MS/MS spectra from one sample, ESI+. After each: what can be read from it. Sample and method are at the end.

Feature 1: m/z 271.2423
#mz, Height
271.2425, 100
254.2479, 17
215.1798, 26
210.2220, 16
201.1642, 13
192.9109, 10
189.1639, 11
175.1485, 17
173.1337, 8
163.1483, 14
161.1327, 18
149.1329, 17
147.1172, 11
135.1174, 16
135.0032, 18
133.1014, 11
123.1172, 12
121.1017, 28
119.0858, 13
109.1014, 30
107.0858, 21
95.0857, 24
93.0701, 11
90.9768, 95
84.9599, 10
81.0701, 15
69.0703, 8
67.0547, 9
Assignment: Ion formula C20H31+; adduct and structure open. Observed at 4.5 min.
Peaks:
  271.2425 = C20H31+ precursor
  215.1798 = C16H23+
  201.1642 = C15H21+
  189.1639 = C14H21+
  175.1485 = C13H19+
  173.1337 = C13H17+
  163.1483 = C12H19+
  161.1327 = C12H17+
  149.1329 = C11H17+
  147.1172 = C11H15+
  135.1174 = C10H15+
  133.1014 = C10H13+
  123.1172 = C9H15+
  121.1017 = C9H13+
  119.0858 = C9H11+
  109.1014 = C8H13+
  107.0858 = C8H11+
  95.0857 = C7H11+
  93.0701 = C7H9+
  81.0701 = C6H9+
  69.0703 = C5H9+
  67.0547 = C5H7+

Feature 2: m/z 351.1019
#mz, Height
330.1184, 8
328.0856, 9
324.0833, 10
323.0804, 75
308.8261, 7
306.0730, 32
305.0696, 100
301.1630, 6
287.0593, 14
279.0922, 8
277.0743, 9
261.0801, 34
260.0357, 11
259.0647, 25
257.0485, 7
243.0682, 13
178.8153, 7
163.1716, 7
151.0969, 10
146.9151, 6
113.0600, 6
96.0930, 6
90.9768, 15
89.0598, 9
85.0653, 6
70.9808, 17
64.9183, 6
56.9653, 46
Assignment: Low-mass fragments fit 151.0969 C6H15O4+, 113.0600 C6H9O2+, 89.0598 C4H9O2+, 85.0653 C5H9O+. Formula: undetermined. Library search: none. Observed at 4.3 min.

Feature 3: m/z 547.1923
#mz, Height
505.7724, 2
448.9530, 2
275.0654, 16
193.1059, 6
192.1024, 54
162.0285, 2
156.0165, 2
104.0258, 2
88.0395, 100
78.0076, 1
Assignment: Low-mass fragments fit 88.0395 C3H6NO2+. Formula: undetermined. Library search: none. Observed at 4.4 min.

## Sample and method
Organism or sample type: Homo sapiens
Instrument: Q Exactive
This injection: material: serum
Data set: U19 T1000 Serum Untargeted Metabolomics
Tags: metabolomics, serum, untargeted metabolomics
